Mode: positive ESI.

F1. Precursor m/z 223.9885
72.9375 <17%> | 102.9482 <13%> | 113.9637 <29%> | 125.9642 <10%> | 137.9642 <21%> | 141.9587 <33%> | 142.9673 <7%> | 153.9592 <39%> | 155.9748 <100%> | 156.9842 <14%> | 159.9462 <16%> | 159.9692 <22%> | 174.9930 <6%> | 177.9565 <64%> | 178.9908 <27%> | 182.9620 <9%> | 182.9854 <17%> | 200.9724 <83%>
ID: Reads as inorganic or metal-containing ion. tR 9.1 min.

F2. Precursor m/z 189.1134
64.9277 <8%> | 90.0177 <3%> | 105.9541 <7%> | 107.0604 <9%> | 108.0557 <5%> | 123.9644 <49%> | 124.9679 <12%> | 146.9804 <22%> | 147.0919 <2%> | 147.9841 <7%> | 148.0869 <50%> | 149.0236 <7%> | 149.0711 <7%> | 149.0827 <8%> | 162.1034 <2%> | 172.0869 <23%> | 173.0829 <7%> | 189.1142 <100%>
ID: Ion formula C10H13N4+; adduct and structure open. This scan alone may not settle the call. tR 9.1 min.

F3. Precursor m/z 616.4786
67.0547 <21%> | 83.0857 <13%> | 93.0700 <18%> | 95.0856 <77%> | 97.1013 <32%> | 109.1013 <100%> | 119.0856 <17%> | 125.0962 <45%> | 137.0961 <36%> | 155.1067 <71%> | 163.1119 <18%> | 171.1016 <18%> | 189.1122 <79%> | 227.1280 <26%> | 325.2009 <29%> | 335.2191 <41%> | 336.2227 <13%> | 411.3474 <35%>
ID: Tentative composition C34H66NO8+. tR 9.1 min.
Peaks: 411.3474 = C25H47O4+; 325.2009 = C18H29O5+; 227.1280 = C12H19O4+; 189.1122 = C9H17O4+; 171.1016 = C9H15O3+; 163.1119 = C11H15O+; 155.1067 = C9H15O2+; 137.0961 = C9H13O+; 125.0962 = C8H13O+; 119.0856 = C9H11+; 109.1013 = C8H13+; 97.1013 = C7H13+; 95.0856 = C7H11+; 93.0700 = C7H9+; 83.0857 = C6H11+; 67.0547 = C5H7+

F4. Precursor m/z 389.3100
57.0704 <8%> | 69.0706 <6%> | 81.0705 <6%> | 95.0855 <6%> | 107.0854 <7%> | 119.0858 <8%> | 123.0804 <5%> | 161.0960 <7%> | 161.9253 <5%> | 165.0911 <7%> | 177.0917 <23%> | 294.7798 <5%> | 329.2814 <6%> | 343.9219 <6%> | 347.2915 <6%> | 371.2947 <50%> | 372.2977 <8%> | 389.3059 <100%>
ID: Small ions: 123.0804 C8H11O+, 119.0858 C9H11+, 107.0854 C8H11+, 95.0855 C7H11+, 81.0705 C6H9+, 57.0704 C4H9+. Formula: undetermined. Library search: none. tR 9.1 min.

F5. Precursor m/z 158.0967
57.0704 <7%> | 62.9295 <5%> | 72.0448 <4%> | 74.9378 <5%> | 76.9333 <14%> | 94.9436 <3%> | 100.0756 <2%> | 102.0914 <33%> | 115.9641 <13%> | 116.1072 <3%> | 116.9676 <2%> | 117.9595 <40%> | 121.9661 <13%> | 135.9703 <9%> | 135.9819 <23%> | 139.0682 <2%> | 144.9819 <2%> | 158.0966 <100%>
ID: Reads as inorganic or metal-containing ion. This scan alone may not settle the call. tR 9.1 min.

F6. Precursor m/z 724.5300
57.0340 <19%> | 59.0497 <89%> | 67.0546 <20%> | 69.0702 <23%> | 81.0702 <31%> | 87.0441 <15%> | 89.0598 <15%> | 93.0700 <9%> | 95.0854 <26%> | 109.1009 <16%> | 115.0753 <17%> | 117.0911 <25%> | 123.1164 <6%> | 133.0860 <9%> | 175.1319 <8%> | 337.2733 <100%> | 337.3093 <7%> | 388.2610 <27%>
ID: A weak lead: PE O-36:5, C41H74NO7P, [M+H]+. This scan alone may not settle the call. tR 9.1 min.
Peaks: 388.2610 = C20H39NO4P+; 337.3093 = C22H41O2+; 337.2733 = C21H37O3+; 175.1319 = C9H19O3+; 123.1164 = C9H15+; 117.0911 = C6H13O2+; 115.0753 = C6H11O2+; 109.1009 = C8H13+; 95.0854 = C7H11+; 93.0700 = C7H9+; 87.0441 = C4H7O2+; 81.0702 = C6H9+; 69.0702 = C5H9+; 67.0546 = C5H7+; 59.0497 = C3H7O+; 57.0340 = C3H5O+

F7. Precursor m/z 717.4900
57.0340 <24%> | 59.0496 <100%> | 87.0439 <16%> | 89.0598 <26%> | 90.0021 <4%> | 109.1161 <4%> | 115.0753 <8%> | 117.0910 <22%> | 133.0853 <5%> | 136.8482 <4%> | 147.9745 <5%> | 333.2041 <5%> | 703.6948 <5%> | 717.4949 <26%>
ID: Small ions: 117.0910 C6H13O2+, 115.0753 C6H11O2+, 89.0598 C4H9O2+, 87.0439 C4H7O2+, 59.0496 C3H7O+, 57.0340 C3H5O+. Tentative formulas, best first: C37H69N2O11+ (score 0.11, explains 77%). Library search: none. tR 9.1 min.

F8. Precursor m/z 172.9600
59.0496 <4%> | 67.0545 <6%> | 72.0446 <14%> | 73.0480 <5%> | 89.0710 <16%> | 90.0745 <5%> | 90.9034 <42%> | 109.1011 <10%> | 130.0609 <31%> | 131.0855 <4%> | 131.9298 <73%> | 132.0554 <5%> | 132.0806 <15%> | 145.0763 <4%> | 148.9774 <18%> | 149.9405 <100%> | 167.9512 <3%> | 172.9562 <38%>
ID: Reads as inorganic or metal-containing ion. This scan alone may not settle the call. tR 9.1 min.

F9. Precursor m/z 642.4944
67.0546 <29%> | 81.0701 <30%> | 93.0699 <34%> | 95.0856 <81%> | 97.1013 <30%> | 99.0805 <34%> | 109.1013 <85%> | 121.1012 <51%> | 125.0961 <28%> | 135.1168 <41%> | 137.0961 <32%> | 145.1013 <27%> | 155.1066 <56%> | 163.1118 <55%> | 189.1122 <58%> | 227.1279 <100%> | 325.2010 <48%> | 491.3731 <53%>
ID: Ion C36H68NO8+, likely [M+NH4]+ of C36H64O8; structure open. tR 9.2 min.
Peaks: 325.2010 = C18H29O5+; 227.1279 = C12H19O4+; 189.1122 = C9H17O4+; 163.1118 = C11H15O+; 155.1066 = C9H15O2+; 145.1013 = C11H13+; 137.0961 = C9H13O+; 135.1168 = C10H15+; 125.0961 = C8H13O+; 121.1012 = C9H13+; 109.1013 = C8H13+; 99.0805 = C6H11O+; 97.1013 = C7H13+; 95.0856 = C7H11+; 93.0699 = C7H9+; 81.0701 = C6H9+; 67.0546 = C5H7+

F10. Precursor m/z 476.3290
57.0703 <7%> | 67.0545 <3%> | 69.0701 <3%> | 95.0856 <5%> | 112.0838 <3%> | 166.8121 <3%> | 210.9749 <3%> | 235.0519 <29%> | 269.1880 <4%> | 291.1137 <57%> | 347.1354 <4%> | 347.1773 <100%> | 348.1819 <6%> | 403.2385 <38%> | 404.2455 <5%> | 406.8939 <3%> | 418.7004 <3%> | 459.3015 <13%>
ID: [M+NH4]+ of C28H43O3P; best candidate, uncertain: bis(2,4-ditert-butylphenyl) hydrogen phosphite, CC(C)(C)c1ccc(OP(O)Oc2ccc(C(C)(C)C)cc2C(C)(C)C)c(C(C)(C)C)c1. Likely class: Benzene and substituted derivatives. tR 9.2 min.
Chance of each structure for C28H43O3P [M+NH4]+: bis(2,4-ditert-butylphenyl) hydrogen phosphite, CC(C)(C)c1ccc(OP(O)Oc2ccc(C(C)(C)C)cc2C(C)(C)C)c(C(C)(C)C)c1: 0.57; none of these: 0.43
Peaks: 459.3015 = C28H44O3P+ loss of NH3; 403.2385 = C24H36O3P+ loss of C4H11N; 347.1773 = C20H28O3P+; 291.1137 = C16H20O3P+; 235.0519 = C12H12O3P+; 95.0856 = C7H11+; 57.0703 = C4H9+

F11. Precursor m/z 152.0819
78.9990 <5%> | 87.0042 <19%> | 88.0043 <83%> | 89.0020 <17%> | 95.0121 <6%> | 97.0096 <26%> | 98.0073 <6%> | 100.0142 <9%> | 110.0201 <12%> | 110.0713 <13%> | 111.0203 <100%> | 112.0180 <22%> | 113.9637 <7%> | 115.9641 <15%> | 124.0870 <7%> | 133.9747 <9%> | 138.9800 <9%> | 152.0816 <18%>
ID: Tentative composition C7H10N3O+. This scan alone may not settle the call. Much of the strong signal is not assigned to this ion. tR 9.2 min.

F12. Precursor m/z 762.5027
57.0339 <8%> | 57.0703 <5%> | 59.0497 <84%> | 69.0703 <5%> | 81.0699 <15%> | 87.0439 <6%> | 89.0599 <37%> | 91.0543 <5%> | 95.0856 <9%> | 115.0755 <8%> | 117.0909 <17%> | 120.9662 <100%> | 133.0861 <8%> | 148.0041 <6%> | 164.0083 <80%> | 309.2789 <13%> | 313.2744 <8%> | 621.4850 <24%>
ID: Tentative composition C41H74NNaO8P+. This ion alone may not settle the call. tR 9.2 min.
Peaks: 621.4850 = C39H66NaO4+; 313.2744 = C19H37O3+; 309.2789 = C20H37O2+; 164.0083 = C2H8NNaO4P+; 117.0909 = C6H13O2+; 115.0755 = C6H11O2+; 95.0856 = C7H11+; 91.0543 = C7H7+; 87.0439 = C4H7O2+; 81.0699 = C6H9+; 69.0703 = C5H9+; 59.0497 = C3H7O+; 57.0703 = C4H9+; 57.0339 = C3H5O+

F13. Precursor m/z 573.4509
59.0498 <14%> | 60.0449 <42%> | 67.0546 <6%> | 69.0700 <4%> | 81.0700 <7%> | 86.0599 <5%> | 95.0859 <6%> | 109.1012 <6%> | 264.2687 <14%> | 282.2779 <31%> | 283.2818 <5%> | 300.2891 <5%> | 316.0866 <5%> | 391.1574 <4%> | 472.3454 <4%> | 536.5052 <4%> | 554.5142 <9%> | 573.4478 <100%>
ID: Small ions: 109.1012 C8H13+, 95.0859 C7H11+, 86.0599 C4H8NO+, 81.0700 C6H9+, 69.0700 C5H9+, 67.0546 C5H7+, 60.0449 C2H6NO+, 59.0498 C3H7O+. Formula: undetermined. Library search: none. tR 9.2 min.

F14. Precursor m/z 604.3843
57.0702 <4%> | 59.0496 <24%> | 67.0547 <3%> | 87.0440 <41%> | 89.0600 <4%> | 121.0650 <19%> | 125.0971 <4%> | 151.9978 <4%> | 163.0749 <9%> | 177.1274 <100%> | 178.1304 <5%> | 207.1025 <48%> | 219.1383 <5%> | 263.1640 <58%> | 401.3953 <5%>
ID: [M+NH4]+ of C34H50O8, probably Cc1cc(CCC(=O)OCCOCCOCCOC(=O)CCc2cc(C)c(O)c(C(C)(C)C)c2)cc(C(C)(C)C)c1O. Likely class: Benzene and substituted derivatives. tR 9.3 min.
Chance of each structure for C34H50O8 [M+NH4]+: Cc1cc(CCC(=O)OCCOCCOCCOC(=O)CCc2cc(C)c(O)c(C(C)(C)C)c2)cc(C(C)(C)C)c1O: 0.84; none of these: 0.16
Peaks: 263.1640 = C16H23O3+ (*CCOC(=O)CCc1cc(C)c(O)c(C(C)(C)C)c1); 219.1383 = C14H19O2+ (*C(=O)CCc1cc(C)c(O)c(C(C)(C)C)c1); 207.1025 = C12H15O3+; 177.1274 = C12H17O+ (*Cc1cc(C)c(O)c(C(C)(C)C)c1); 163.0749 = C10H11O2+; 121.0650 = C8H9O+; 87.0440 = C4H7O2+; 59.0496 = C3H7O+; 57.0702 = C4H9+ (*C(C)(C)C)

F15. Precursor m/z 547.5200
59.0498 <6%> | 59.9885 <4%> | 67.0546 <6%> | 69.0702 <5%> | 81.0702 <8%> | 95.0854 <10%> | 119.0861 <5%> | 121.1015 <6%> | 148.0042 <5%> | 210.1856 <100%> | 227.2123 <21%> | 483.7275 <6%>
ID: Ion C35H67N2O2+, likely [M+H]+ of C35H66N2O2; structure open. tR 9.3 min.
Peaks: 227.2123 = C13H27N2O+; 210.1856 = C13H24NO+; 121.1015 = C9H13+; 119.0861 = C9H11+; 95.0854 = C7H11+; 81.0702 = C6H9+; 69.0702 = C5H9+; 67.0546 = C5H7+; 59.0498 = C3H7O+

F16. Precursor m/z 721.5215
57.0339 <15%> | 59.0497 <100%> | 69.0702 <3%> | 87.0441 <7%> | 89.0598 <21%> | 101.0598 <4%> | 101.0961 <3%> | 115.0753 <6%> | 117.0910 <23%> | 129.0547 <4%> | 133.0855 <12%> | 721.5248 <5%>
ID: Tentative composition C40H74NaO9+. This ion alone may not settle the call. tR 9.3 min.
Peaks: 721.5248 = precursor; 117.0910 = C6H13O2+; 115.0753 = C6H11O2+; 101.0598 = C5H9O2+; 87.0441 = C4H7O2+; 59.0497 = C3H7O+; 57.0339 = C3H5O+

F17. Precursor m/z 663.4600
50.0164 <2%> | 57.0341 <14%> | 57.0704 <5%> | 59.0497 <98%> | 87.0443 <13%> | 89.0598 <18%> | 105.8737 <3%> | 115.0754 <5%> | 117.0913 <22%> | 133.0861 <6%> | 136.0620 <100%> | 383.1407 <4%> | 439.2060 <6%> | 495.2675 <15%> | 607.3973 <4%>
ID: Small ions: 136.0620 C5H6N5+, 133.0861 C6H13O3+, 117.0913 C6H13O2+, 115.0754 C6H11O2+, 89.0598 C4H9O2+, 87.0443 C4H7O2+, 59.0497 C3H7O+, 57.0341 C3H5O+. Formula: undetermined. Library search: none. tR 9.3 min.

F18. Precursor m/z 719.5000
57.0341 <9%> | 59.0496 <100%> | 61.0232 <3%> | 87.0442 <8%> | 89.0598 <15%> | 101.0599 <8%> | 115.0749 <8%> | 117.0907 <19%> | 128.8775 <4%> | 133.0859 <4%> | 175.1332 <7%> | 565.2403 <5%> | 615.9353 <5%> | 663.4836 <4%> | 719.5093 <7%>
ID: Tentative formulas, best first: C42H72O7P+ (score 0.68, explains 76%). Top candidate: [M+H]+ of C42H71O7P. Assuming C42H72O7P+: fragment formulas: 175.1332 C9H19O3+, 117.0907 C6H13O2+, 115.0749 C6H11O2+, 101.0599 C5H9O2+, 87.0442 C4H7O2+, 59.0496 C3H7O+, 57.0341 C3H5O+. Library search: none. tR 9.3 min.

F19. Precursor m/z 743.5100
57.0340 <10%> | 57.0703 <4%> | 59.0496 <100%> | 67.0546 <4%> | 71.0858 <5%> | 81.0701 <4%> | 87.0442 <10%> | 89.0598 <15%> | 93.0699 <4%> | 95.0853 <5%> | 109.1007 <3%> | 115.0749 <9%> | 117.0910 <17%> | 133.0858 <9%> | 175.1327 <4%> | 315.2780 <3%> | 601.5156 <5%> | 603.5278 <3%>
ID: Small ions: 133.0858 C6H13O3+, 117.0910 C6H13O2+, 89.0598 C4H9O2+, 87.0442 C4H7O2+, 59.0496 C3H7O+, 57.0340 C3H5O+. Formula: undetermined. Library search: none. tR 9.3 min.

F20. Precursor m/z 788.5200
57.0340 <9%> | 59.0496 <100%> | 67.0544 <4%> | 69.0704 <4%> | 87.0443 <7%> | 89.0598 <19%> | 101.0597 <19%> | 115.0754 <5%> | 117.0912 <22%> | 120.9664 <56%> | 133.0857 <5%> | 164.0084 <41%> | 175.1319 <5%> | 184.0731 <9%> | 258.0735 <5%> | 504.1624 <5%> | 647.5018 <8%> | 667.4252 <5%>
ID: Tentative composition C43H76NNaO8P+. Likely class: Glycerophospholipids. This scan alone may not settle the call. tR 9.3 min.
Peaks: 164.0084 = C2H8NNaO4P+; 117.0912 = C6H13O2+; 115.0754 = C6H11O2+; 101.0597 = C5H9O2+; 87.0443 = C4H7O2+; 69.0704 = C5H9+; 67.0544 = C5H7+; 59.0496 = C3H7O+; 57.0340 = C3H5O+

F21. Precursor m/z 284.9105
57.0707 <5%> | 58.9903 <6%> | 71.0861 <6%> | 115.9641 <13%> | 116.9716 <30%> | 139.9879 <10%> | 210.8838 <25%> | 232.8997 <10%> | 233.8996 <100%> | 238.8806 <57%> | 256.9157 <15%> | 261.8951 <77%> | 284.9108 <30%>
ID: Reads as inorganic or metal-containing ion. tR 9.3 min.

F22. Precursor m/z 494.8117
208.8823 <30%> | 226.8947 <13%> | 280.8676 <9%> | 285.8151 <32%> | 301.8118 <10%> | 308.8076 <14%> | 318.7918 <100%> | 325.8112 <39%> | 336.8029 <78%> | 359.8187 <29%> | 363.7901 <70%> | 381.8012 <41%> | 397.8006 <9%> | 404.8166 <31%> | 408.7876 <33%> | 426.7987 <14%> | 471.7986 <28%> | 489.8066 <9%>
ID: Reads as inorganic or metal-containing ion. tR 9.3 min.

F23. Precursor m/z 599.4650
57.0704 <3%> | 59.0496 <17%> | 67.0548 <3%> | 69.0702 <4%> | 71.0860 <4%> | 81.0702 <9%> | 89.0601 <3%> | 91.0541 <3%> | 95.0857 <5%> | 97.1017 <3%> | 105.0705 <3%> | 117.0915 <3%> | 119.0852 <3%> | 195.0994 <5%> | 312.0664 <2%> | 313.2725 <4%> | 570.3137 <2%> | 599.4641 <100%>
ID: Small ions: 119.0852 C9H11+, 117.0915 C6H13O2+, 105.0705 C8H9+, 97.1017 C7H13+, 95.0857 C7H11+, 91.0541 C7H7+, 89.0601 C4H9O2+, 81.0702 C6H9+, 71.0860 C5H11+, 69.0702 C5H9+, 67.0548 C5H7+, 59.0496 C3H7O+, 57.0704 C4H9+. Tentative formulas, best first: C38H63O5+ (score 0.33, explains 82%). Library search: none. tR 9.3 min.

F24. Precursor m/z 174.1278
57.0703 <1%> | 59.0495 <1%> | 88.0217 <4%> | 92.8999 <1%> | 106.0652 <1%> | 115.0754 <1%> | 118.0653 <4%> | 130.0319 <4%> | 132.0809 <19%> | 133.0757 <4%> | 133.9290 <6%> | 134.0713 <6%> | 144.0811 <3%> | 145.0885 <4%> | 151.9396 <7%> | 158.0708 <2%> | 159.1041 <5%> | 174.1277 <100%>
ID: [M+H]+ of C12H15N; best candidate, uncertain: 2,2,4-Trimethyl-1,2-dihydroquinoline, CC1=CC(C)(C)Nc2ccccc21. tR 9.3 min.
Chance of each structure for C12H15N [M+H]+: 2,2,4-Trimethyl-1,2-dihydroquinoline, CC1=CC(C)(C)Nc2ccccc21: 0.62; none of these: 0.38
Peaks: 174.1277 = precursor; 159.1041 = C11H13N+•; 145.0885 = C10H11N+•; 144.0811 = C10H10N+ loss of C2H6; 132.0809 = C9H10N+ loss of C3H6; 118.0653 = C8H8N+ loss of C4H8; 106.0652 = C7H8N+ loss of C5H8; 57.0703 = C4H9+

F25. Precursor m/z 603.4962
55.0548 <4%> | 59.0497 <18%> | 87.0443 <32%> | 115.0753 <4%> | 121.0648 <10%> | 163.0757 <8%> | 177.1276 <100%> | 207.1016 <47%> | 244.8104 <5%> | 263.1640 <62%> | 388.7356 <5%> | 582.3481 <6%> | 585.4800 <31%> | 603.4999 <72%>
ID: Small ions: 121.0648 C8H9O+, 87.0443 C4H7O2+, 59.0497 C3H7O+. Tentative formulas, best first: C38H67O5+ (score 0.36, explains 78%). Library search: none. tR 9.3 min.

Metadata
Species: Mus musculus
Acquired on: Q Exactive
Sample metadata: strain: C57BL/6N; treatment: control (no sleep deprivation); health: healthy; extract: methanol-water (4:1); method: C18 reverse phase, positive mode, Q Exactive; material: serum
Study: ONR Primary - plasma
